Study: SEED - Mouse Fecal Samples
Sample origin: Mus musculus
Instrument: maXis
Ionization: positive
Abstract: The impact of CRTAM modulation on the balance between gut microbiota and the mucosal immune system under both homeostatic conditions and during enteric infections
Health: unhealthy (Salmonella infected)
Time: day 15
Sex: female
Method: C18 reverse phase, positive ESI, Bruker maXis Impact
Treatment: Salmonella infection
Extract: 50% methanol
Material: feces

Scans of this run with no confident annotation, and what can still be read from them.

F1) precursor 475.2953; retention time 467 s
- 90.9772 | 6
- 120.0772 | 5
- 124.9385 | 5
- 251.0441 | 89 <C12H12O4P+>
- 252.0462 | 8
- 307.1077 | 100 <C16H20O4P+>
- 308.1110 | 22
- 309.1096 | 6
- 363.1705 | 88 <C20H28O4P+>
- 364.1741 | 25
- 419.2278 | 8 <C24H36O4P+ (loss of C4H8)>
- 447.2213 | 12
Interpretation: Likely formula C28H43O4P ([M+H]+, ion C28H44O4P+). Likely class: Organic phosphoric acids and derivatives.
Possible structures for C28H43O4P [M+H]+ (probability): 0.30 bis(2,4-ditert-butylphenyl) hydrogen phosphate, CC(C)(C)c1ccc(OP(=O)(O)Oc2ccc(C(C)(C)C)cc2C(C)(C)C)c(C(C)(C)C)c1 | 0.07 bis(2,6-ditert-butylphenyl) hydrogen phosphate, CC(C)(C)c1cccc(C(C)(C)C)c1OP(=O)(O)Oc1c(C(C)(C)C)cccc1C(C)(C)C | 0.04 CC(C)(C)CC(C)(C)c1ccc(OP(=O)(O)Oc2ccc(C(C)(C)CC(C)(C)C)cc2)cc1 | 0.03 bis(3,5-ditert-butylphenyl) hydrogen phosphate, CC(C)(C)c1cc(OP(=O)(O)Oc2cc(C(C)(C)C)cc(C(C)(C)C)c2)cc(C(C)(C)C)c1 | 0.56 other

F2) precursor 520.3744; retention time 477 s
- 124.0136 | 7 <C2H7NO3P+>
- 137.0575 | 7 <C8H9O2+>
- 155.0088 | 12 <C3H8O5P+>
- 325.2098 | 5 <C15H34O5P+>
- 348.3610 | 100 <C24H46N+>
- 349.3639 | 26
- 350.3685 | 6
- 366.3716 | 28 <C24H48NO+>
- 367.3729 | 8
- 383.3463 | 10 <C24H47O3+>
- 446.3432 | 7
- 475.3166 | 15 <C25H48O6P+ (loss of C2H7N)>
- 479.3441 | 5 <C25H52O6P+ (loss of C2H3N)>
- 502.3631 | 10 <C27H53NO5P+ (loss of H2O)>
- 520.3735 | 10 <C27H55NO6P+ (precursor)>
Interpretation: Probably LPE O-22:2, C27H54NO6P, as [M+H]+.

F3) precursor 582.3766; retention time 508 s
- 88.0386 | 7 <C3H6NO2+>
- 98.9827 | 10 <H4O4P+>
- 155.0088 | 13 <C3H8O5P+>
- 173.0186 | 13 <C3H10O6P+>
- 323.3275 | 4
- 397.3661 | 100 <C25H49O3+>
- 398.3676 | 31
- 399.3763 | 5
- 410.3596 | 10 <C25H48NO3+>
- 411.3633 | 3
- 477.3310 | 5 <C25H50O6P+>
Interpretation: Tentatively the lipid LPS 22:0 (C28H56NO9P, [M+H]+).

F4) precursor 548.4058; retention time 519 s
- 155.0101 | 9
- 184.8861 | 6
- 298.3482 | 4
- 376.3925 | 100 <C26H50N+>
- 377.3956 | 27
- 394.4026 | 37 <C26H52NO+>
- 395.4066 | 9
- 474.3684 | 9 <C26H53NO4P+ (loss of C3H6O2)>
- 530.3938 | 9 <C29H57NO5P+ (loss of H2O)>
- 532.4097 | 3
- 545.3749 | 3
- 546.3365 | 3
- 546.4266 | 3
- 548.4053 | 22 <C29H59NO6P+ (precursor)>
Interpretation: Probably LPE O-24:2, C29H58NO6P, as [M+H]+.

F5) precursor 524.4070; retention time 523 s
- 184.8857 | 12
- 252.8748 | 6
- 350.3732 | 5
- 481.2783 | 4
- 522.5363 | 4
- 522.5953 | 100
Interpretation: Best ion formula, uncertain: C27H59NO6P+. This scan alone may not settle the call. Much of the strong signal is not assigned to this ion.

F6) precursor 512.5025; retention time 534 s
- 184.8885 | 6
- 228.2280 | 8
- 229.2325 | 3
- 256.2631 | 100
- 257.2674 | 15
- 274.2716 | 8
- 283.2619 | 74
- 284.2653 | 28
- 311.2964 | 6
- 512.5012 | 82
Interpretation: Composition C32H66NO3+; not identified further. This scan alone may not settle the call.

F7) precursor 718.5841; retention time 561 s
- 164.9192 | 5
- 184.0748 | 4 <C12H10NO+>
- 256.2621 | 16 <C16H34NO+>
- 264.2672 | 39 <C18H34N+>
- 265.2566 | 8
- 282.2774 | 43 <C18H36NO+>
- 283.2793 | 7
- 300.2885 | 47 <C18H38NO2+>
- 301.2917 | 14
- 318.2980 | 21 <C18H40NO3+>
- 520.5065 | 16 <C34H66NO2+>
- 521.5107 | 12
- 538.5184 | 100
- 539.5190 | 31
- 540.5278 | 12 <C34H70NO3+>
- 556.5263 | 58 <C34H70NO4+>
- 557.5314 | 26
- 558.5334 | 7
Interpretation: Composition C40H80NO9+; not identified further. Likely class: Fatty Acyls.

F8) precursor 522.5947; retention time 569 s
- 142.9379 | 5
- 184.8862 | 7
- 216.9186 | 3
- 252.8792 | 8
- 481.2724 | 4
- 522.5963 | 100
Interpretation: Reads as inorganic or metal-containing ion.

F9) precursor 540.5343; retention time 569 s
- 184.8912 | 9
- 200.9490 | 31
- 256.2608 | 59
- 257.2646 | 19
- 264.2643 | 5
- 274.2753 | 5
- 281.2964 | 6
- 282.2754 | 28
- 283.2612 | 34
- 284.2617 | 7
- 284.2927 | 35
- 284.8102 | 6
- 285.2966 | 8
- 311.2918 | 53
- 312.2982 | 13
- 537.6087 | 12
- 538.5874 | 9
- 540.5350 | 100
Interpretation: Formula candidates: C34H70NO3+ 0.71. Top candidate: [M+H]+ of C34H69NO3. Assuming C34H70NO3+: peaks explained: 311.2918 C20H39O2+, 284.2927 C18H38NO+, 283.2612 C18H35O2+, 282.2754 C18H36NO+, 264.2643 C18H34N+, 256.2608 C16H34NO+.

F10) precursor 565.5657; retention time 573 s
- 90.9759 | 3
- 158.9607 | 3
- 226.9507 | 6
- 281.2932 | 20 <C18H37N2+>
- 282.2781 | 98 <C18H36NO+>
- 283.2806 | 21
- 284.2857 | 4
- 299.3040 | 22 <C18H39N2O+>
- 300.3079 | 5
- 309.3253 | 20 <C20H41N2+>
- 310.3095 | 100 <C20H40NO+>
- 311.3125 | 23
- 312.3156 | 3
- 327.3357 | 21 <C20H43N2O+>
- 328.3369 | 7
Interpretation: Likely N-[2-(hexadecanoylamino)ethyl]octadecanamide, CCCCCCCCCCCCCCCCCC(=O)NCCNC(=O)CCCCCCCCCCCCCCC or a close isomer (C36H72N2O2, [M+H]+).
Possible structures for C36H72N2O2 [M+H]+ (probability): 0.73 N-[2-(hexadecanoylamino)ethyl]octadecanamide, CCCCCCCCCCCCCCCCCC(=O)NCCNC(=O)CCCCCCCCCCCCCCC | 0.27 other

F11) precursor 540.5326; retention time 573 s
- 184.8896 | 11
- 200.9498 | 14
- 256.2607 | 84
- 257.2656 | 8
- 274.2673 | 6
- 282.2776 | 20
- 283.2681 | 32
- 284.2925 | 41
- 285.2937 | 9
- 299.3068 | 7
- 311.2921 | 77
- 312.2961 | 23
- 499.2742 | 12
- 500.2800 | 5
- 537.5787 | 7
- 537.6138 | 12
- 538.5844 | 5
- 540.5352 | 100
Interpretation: Formula candidates: C34H70NO3+ 0.37.

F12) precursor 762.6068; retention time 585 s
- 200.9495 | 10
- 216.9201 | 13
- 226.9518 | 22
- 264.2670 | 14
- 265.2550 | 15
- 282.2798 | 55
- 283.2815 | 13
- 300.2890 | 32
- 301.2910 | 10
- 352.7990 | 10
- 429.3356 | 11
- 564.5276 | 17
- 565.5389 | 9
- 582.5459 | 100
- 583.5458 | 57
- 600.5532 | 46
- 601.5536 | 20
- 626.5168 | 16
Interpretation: Composition C42H84NO10+; not identified further. This scan alone may not settle the call.

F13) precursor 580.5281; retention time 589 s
- 95.0832 | 10
- 121.0991 | 8 <C9H13+>
- 184.0704 | 13 <C9H12O4+•>
- 264.2672 | 49 <C18H34N+>
- 265.2606 | 20
- 282.2769 | 100 <C18H36NO+>
- 283.2801 | 14
- 300.2885 | 76 <C18H38NO2+>
- 301.2920 | 13
- 318.2981 | 23 <C18H40NO3+>
- 319.3015 | 10
- 544.5052 | 16 <C36H66NO2+ (loss of 2 H2O)>
- 545.5089 | 8
- 562.5179 | 89 <C36H68NO3+ (loss of H2O)>
- 563.5203 | 33
- 564.5221 | 7
- 578.6575 | 49
- 580.5290 | 13 <C36H70NO4+ (precursor)>
Interpretation: Likely formula C36H69NO4 ([M+H]+, ion C36H70NO4+).

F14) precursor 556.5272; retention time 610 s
- 158.9615 | 12
- 216.9199 | 16
- 226.9504 | 25
- 252.2674 | 14 <C17H34N+>
- 256.2623 | 22 <C16H34NO+>
- 264.2672 | 69 <C18H34N+>
- 265.2661 | 17
- 282.2774 | 100 <C18H36NO+>
- 283.2805 | 23
- 300.2872 | 83 <C18H38NO2+>
- 301.2913 | 16
- 318.2982 | 29 <C18H40NO3+>
- 319.3026 | 11
- 520.5082 | 19
- 521.5123 | 11
- 538.5181 | 89
- 539.5210 | 38
- 553.6398 | 22
Interpretation: Probably Cer 34:0;O3, C34H69NO4, as [M+H]+.

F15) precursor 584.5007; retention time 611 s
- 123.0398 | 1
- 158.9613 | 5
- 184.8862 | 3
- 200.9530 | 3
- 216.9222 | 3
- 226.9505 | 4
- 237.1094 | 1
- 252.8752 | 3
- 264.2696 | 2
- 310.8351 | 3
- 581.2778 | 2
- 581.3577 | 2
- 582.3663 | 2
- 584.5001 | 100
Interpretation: Composition C36H67NNaO3+; not identified further. Another ion of the same compound would help confirm this.
